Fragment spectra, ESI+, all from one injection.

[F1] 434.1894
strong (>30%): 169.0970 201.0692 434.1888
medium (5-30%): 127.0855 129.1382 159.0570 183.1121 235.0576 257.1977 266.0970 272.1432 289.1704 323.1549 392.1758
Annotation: C17H32N5O4S2+; most likely C17H31N5O4S2 as [M+H]+. No structure assigned. Likely class: Carboxylic acids and derivatives. Eluted at 26 s.
Peak formulas, by exact mass: 127.0855 = C6H11N2O+; 129.1382 = C7H17N2+; 169.0970 = C8H13N2O2+; 183.1121 = C9H15N2O2+; 257.1977 = C12H25N4O2+; 272.1432 = C12H22N3O2S+; 289.1704 = C12H25N4O2S+; 392.1758 = C15H30N5O3S2+; 434.1888 = C17H32N5O4S2+ (precursor)

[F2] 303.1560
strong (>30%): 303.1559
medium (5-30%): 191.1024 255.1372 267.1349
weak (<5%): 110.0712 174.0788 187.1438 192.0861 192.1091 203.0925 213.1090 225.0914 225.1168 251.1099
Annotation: C14H19N6O2+; most likely C14H18N6O2 as [M+H]+. No structure assigned. Eluted at 37 s.
Candidates for C14H18N6O2 [M+H]+, with the chance of each: Nc1nc(NC2CC2)c2ncn(C=C3CC3(CO)CO)c2n1 (0.31); C=CCNc1nc(N)nc2c1ncn2C=C1CC1(CO)CO (0.05); something else (0.64)
Peak formulas, by exact mass: 110.0712 = C5H8N3+; 191.1024 = C8H11N6+; 192.0861 = C8H10N5O+; 203.0925 = C10H11N4O+; 213.1090 = C7H13N6O2+; 267.1349 = C14H15N6+; 303.1559 = C14H19N6O2+ (precursor)

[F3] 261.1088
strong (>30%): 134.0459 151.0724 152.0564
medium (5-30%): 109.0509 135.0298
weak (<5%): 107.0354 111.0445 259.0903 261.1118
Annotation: C11H13N6O2+; most likely C11H12N6O2 as [M+H]+. No structure assigned. Eluted at 50 s.
Candidates for C11H12N6O2 [M+H]+, with the chance of each: Nc1nc(N)c2ncn(C3C=CC(C(=O)O)C3)c2n1 (in silico) (0.19); something else (0.81)
Peak formulas, by exact mass: 109.0509 = C4H5N4+; 134.0459 = C5H4N5+; 135.0298 = C5H3N4O+; 152.0564 = C5H6N5O+; 261.1118 = C11H13N6O2+ (precursor)

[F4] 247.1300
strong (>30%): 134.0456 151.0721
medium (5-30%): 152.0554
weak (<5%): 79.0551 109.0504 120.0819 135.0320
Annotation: [M+H]+ of C11H14N6O; best candidate, uncertain: Nc1nc(N)c2ncn(C3C=CC(CO)C3)c2n1. Eluted at 51 s.
Candidates for C11H14N6O [M+H]+, with the chance of each: Nc1nc(N)c2ncn(C3C=CC(CO)C3)c2n1 (0.61); C=C1C(CO)C1Cn1cnc2c(N)nc(N)nc21 (0.05); cyclopent-2-en-1-yl-(2,6-diaminopurin-9-yl)methanol, Nc1nc(N)c2ncn(C(O)C3C=CCC3)c2n1 (0.03); something else (0.31)
Peak formulas, by exact mass: 79.0551 = C6H7+; 134.0456 = C5H4N5+; 152.0554 = C5H6N5O+

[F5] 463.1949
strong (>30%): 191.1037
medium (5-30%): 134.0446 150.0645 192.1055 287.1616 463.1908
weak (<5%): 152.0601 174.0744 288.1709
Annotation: Tentatively abacavir 5'-glucuronide, Nc1nc(NC2CC2)c2ncn(C3C=CC(COC4OC(C(=O)O)C(O)C(O)C4O)C3)c2n1 or a related isomer (C20H26N6O7, [M+H]+). Likely class: Purine nucleosides. Eluted at 140 s.
Candidates for C20H26N6O7 [M+H]+, with the chance of each: abacavir 5'-glucuronide, Nc1nc(NC2CC2)c2ncn(C3C=CC(COC4OC(C(=O)O)C(O)C(O)C4O)C3)c2n1 (0.70); O=C(O)C1OC(Nc2nc(NC3CC3)c3ncn(C4C=CC(CO)C4)c3n2)C(O)C(O)C1O (0.03); something else (0.27)
Peak formulas, by exact mass: 287.1616 = C14H19N6O+; 288.1709 = C16H22N3O2+; 463.1908 = C20H27N6O7+ (precursor)

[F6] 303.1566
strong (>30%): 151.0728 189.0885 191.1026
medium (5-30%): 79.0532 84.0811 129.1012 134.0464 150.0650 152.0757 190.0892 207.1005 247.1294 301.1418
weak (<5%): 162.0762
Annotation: C14H19N6O2+; most likely C14H18N6O2 as [M+H]+. No structure assigned. Likely class: Nucleoside and nucleotide analogues. Eluted at 141 s.
Peak formulas, by exact mass: 79.0532 = C6H7+; 84.0811 = C5H10N+; 129.1012 = C6H13N2O+; 134.0464 = C5H4N5+; 150.0650 = C7H8N3O+; 162.0762 = C7H8N5+; 189.0885 = C8H9N6+; 191.1026 = C8H11N6+; 247.1294 = C11H15N6O+

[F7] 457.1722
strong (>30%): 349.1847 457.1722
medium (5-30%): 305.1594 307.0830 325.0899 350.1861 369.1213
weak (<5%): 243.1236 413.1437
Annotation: Likely O=S(=O)(O)CCOCCOCCOCCOCCOCCOCCOCCO (C16H34O11S, [M+Na]+). This scan alone may not settle the call. Eluted at 142 s.
Candidates for C16H34O11S [M+Na]+, with the chance of each: O=S(=O)(O)CCOCCOCCOCCOCCOCCOCCOCCO (0.72); something else (0.28)
Peak formulas, by exact mass: 243.1236 = C12H19O5+; 305.1594 = C14H25O7+; 307.0830 = C10H20NaO7S+; 457.1722 = C16H34NaO11S+ (precursor)

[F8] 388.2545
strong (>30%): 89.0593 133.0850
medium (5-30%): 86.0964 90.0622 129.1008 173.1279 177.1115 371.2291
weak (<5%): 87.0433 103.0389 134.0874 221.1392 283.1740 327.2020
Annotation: Likely Octaethylene glycol, OCCOCCOCCOCCOCCOCCOCCOCCO (C16H34O9, [M+NH4]+). Likely class: Organooxygen compounds. Eluted at 171 s.
Candidates for C16H34O9 [M+NH4]+, with the chance of each: Octaethylene glycol, OCCOCCOCCOCCOCCOCCOCCOCCO (0.87); something else (0.13)
Peak formulas, by exact mass: 87.0433 = C4H7O2+; 89.0593 = C4H9O2+; 103.0389 = C4H7O3+; 133.0850 = C6H13O3+; 177.1115 = C8H17O4+; 327.2020 = C14H31O8+; 371.2291 = C16H35O9+

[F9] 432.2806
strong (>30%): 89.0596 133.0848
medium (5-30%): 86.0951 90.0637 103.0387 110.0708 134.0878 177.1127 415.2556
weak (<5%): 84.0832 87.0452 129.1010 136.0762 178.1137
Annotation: Likely Nonaethylene glycol, OCCOCCOCCOCCOCCOCCOCCOCCOCCO (C18H38O10, [M+NH4]+). Likely class: Organooxygen compounds. Eluted at 181 s.
Candidates for C18H38O10 [M+NH4]+, with the chance of each: Nonaethylene glycol, OCCOCCOCCOCCOCCOCCOCCOCCOCCO (0.86); something else (0.14)
Peak formulas, by exact mass: 87.0452 = C4H7O2+; 89.0596 = C4H9O2+; 103.0387 = C4H7O3+; 133.0848 = C6H13O3+; 177.1127 = C8H17O4+; 415.2556 = C18H39O10+

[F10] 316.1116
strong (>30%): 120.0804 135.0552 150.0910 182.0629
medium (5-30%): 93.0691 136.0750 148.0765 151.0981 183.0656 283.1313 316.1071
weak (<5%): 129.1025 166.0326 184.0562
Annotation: Likely 5-O-Desmethyl Omeprazole Sulfide, COc1c(C)cnc(CSc2nc3ccc(O)cc3[nH]2)c1C (C16H17N3O2S, [M+H]+). Likely class: Benzimidazoles. Eluted at 186 s.
Candidates for C16H17N3O2S [M+H]+, with the chance of each: 5-O-Desmethyl Omeprazole Sulfide, COc1c(C)cnc(CSc2nc3ccc(O)cc3[nH]2)c1C (0.76); something else (0.24)
Peak formulas, by exact mass: 93.0691 = C7H9+; 120.0804 = C8H10N+; 135.0552 = C7H7N2O+; 136.0750 = C8H10NO+; 148.0765 = C9H10NO+; 150.0910 = C9H12NO+; 182.0629 = C9H12NOS+; 316.1071 = C16H18N3O2S+ (precursor)

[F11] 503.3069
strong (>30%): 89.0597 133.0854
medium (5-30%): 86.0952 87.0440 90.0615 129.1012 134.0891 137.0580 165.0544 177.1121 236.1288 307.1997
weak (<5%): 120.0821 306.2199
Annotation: Small ions: 89.0597 C4H9O2+, 87.0440 C4H7O2+, 86.0952 C5H12N+. Formula: undetermined. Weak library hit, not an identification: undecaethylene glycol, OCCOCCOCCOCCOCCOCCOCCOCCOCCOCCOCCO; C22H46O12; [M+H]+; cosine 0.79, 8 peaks. Eluted at 194 s.

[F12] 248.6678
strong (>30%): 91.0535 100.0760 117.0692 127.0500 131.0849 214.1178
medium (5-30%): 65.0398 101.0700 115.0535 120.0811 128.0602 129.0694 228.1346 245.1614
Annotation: Formula: undetermined. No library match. Eluted at 195 s.

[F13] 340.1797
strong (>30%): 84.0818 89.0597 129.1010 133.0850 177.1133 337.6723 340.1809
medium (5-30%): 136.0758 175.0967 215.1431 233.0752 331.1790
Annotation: Best ion formula, uncertain: C14H30NO6S+. This scan alone may not settle the call. Eluted at 210 s.
Peak formulas, by exact mass: 84.0818 = C5H10N+; 89.0597 = C4H9O2+; 133.0850 = C6H13O3+; 136.0758 = C8H10NO+; 175.0967 = C8H15O4+; 177.1133 = C8H17O4+; 340.1809 = C14H30NO6S+ (precursor)

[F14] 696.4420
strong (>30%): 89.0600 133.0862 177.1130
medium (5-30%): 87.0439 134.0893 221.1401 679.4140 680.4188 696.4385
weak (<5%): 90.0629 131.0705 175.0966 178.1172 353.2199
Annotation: [M+NH4]+ of C30H62O16; best candidate, uncertain: HO-PEG15-OH, OCCOCCOCCOCCOCCOCCOCCOCCOCCOCCOCCOCCOCCOCCOCCO. This scan alone may not settle the call. Eluted at 215 s.
Candidates for C30H62O16 [M+NH4]+, with the chance of each: HO-PEG15-OH, OCCOCCOCCOCCOCCOCCOCCOCCOCCOCCOCCOCCOCCOCCOCCO (0.64); something else (0.36)
Peak formulas, by exact mass: 87.0439 = C4H7O2+; 89.0600 = C4H9O2+; 131.0705 = C6H11O3+; 133.0862 = C6H13O3+; 177.1130 = C8H17O4+; 679.4140 = C30H63O16+; 696.4385 = C30H66NO16+ (precursor)

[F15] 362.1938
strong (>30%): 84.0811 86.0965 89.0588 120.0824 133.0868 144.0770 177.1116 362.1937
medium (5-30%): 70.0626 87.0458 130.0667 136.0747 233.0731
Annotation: Small ions: 89.0588 C4H9O2+, 86.0965 C5H12N+, 84.0811 C5H10N+. Formula: undetermined. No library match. Eluted at 215 s.

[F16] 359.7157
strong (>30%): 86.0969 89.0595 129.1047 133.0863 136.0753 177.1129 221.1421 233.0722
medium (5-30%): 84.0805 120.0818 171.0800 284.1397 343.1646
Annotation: Small ions: 89.0595 C4H9O2+, 86.0969 C5H12N+, 84.0805 C5H10N+. Formula: undetermined. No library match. Eluted at 216 s.

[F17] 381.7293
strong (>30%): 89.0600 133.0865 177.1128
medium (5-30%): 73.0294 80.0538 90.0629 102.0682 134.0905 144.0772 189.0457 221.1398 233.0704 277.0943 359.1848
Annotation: Small ions: 89.0600 C4H9O2+, 73.0294 C3H5O2+. Formula: undetermined. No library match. Eluted at 218 s.

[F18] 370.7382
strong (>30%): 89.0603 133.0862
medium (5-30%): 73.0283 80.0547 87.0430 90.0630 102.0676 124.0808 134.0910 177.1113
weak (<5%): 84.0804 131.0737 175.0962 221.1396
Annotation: Small ions: 89.0603 C4H9O2+, 87.0430 C4H7O2+, 73.0283 C3H5O2+. Formula: undetermined. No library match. Eluted at 218 s.

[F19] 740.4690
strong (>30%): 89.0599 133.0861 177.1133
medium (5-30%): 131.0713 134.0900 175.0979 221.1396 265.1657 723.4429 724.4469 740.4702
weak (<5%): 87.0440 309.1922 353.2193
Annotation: [M+NH4]+ of C32H66O17; best candidate, uncertain: HO-PEG16-OH, OCCOCCOCCOCCOCCOCCOCCOCCOCCOCCOCCOCCOCCOCCOCCOCCO. Likely class: Organooxygen compounds. Eluted at 219 s.
Candidates for C32H66O17 [M+NH4]+, with the chance of each: HO-PEG16-OH, OCCOCCOCCOCCOCCOCCOCCOCCOCCOCCOCCOCCOCCOCCOCCOCCO (0.69); something else (0.31)
Peak formulas, by exact mass: 89.0599 = C4H9O2+; 131.0713 = C6H11O3+; 133.0861 = C6H13O3+; 177.1133 = C8H17O4+; 221.1396 = C10H21O5+; 265.1657 = C12H25O6+; 740.4702 = C32H70NO17+ (precursor)

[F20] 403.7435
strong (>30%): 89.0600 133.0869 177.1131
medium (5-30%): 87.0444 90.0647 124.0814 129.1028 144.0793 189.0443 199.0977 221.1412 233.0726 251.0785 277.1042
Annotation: Small ions: 89.0600 C4H9O2+, 87.0444 C4H7O2+. Formula: undetermined. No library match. Eluted at 223 s.

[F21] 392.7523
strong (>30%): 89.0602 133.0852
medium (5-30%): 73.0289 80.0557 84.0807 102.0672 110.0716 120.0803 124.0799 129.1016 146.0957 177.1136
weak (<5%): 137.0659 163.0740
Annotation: Small ions: 89.0602 C4H9O2+, 84.0807 C5H10N+, 73.0289 C3H5O2+. Formula: undetermined. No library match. Eluted at 223 s.

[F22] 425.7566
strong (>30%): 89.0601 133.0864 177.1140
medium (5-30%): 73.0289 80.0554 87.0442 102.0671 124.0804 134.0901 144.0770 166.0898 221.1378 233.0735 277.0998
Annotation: Small ions: 89.0601 C4H9O2+, 87.0442 C4H7O2+, 73.0289 C3H5O2+. Formula: undetermined. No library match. Eluted at 226 s.

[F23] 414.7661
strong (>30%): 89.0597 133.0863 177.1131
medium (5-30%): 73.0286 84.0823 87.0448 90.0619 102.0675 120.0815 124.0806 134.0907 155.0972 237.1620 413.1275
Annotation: Small ions: 120.0815 C8H10N+, 89.0597 C4H9O2+, 87.0448 C4H7O2+, 73.0286 C3H5O2+. Formula: undetermined. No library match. Eluted at 226 s.

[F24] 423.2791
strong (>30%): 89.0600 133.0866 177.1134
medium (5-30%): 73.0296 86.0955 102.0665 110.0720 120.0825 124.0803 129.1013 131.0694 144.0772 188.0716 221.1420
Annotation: Small ions: 89.0600 C4H9O2+, 86.0955 C5H12N+, 73.0296 C3H5O2+. Formula: undetermined. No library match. Eluted at 227 s.

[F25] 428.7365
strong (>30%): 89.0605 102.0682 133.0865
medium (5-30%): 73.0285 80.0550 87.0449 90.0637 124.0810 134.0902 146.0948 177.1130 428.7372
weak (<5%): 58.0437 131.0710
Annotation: Small ions: 89.0605 C4H9O2+, 87.0449 C4H7O2+, 73.0285 C3H5O2+. Formula: undetermined. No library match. Eluted at 227 s.

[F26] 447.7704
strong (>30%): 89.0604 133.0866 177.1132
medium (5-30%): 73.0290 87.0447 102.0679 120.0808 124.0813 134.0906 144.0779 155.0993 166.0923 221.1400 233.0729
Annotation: Small ions: 120.0808 C8H10N+, 89.0604 C4H9O2+, 87.0447 C4H7O2+, 73.0290 C3H5O2+. Formula: undetermined. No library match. Eluted at 229 s.

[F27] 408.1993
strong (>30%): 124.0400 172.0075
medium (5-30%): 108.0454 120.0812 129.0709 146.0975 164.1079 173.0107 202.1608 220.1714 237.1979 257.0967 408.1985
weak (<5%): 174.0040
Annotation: Tentatively CC(C)CN(CC(O)C(N)Cc1ccccc1)S(=O)(=O)c1ccc(N)c(O)c1 or a related isomer (C20H29N3O4S, [M+H]+). Likely class: Benzene and substituted derivatives. Eluted at 229 s.
Candidates for C20H29N3O4S [M+H]+, with the chance of each: CC(C)CN(CC(O)C(N)Cc1ccccc1)S(=O)(=O)c1ccc(N)c(O)c1 (0.36); CC(C)CN(CC(O)C(N)Cc1ccccc1)S(=O)(=O)c1ccc(O)c(N)c1 (0.11); CC(C)CN(CC(O)C(N)Cc1ccccc1)S(=O)(=O)c1ccc(NO)cc1 (0.04); something else (0.49)
Peak formulas, by exact mass: 108.0454 = C6H6NO+; 120.0812 = C8H10N+; 124.0400 = C6H6NO2+; 129.0709 = C10H9+; 146.0975 = C10H12N+; 164.1079 = C10H14NO+; 172.0075 = C6H6NO3S+; 202.1608 = C11H24NS+; 408.1985 = C20H30N3O4S+ (precursor)

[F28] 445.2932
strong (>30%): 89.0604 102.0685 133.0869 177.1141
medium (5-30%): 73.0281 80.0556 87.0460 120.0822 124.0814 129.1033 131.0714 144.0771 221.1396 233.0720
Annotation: Small ions: 129.1033 C6H13N2O+, 89.0604 C4H9O2+, 73.0281 C3H5O2+. Formula: undetermined. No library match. Eluted at 230 s.

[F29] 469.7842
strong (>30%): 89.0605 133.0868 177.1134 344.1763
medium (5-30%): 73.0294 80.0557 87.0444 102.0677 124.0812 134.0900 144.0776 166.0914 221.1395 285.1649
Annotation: Small ions: 89.0605 C4H9O2+, 87.0444 C4H7O2+, 73.0294 C3H5O2+. Formula: undetermined. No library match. Eluted at 232 s.

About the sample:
Organism or sample type: Homo sapiens
Mass spectrometer: maXis
Preparation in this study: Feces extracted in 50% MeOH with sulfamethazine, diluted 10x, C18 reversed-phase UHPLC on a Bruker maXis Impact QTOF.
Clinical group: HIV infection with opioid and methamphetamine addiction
Method: C18 RP-UHPLC, Bruker maXis Impact
Material: feces
Extract: 50% methanol
Treatment: with buffer
Study: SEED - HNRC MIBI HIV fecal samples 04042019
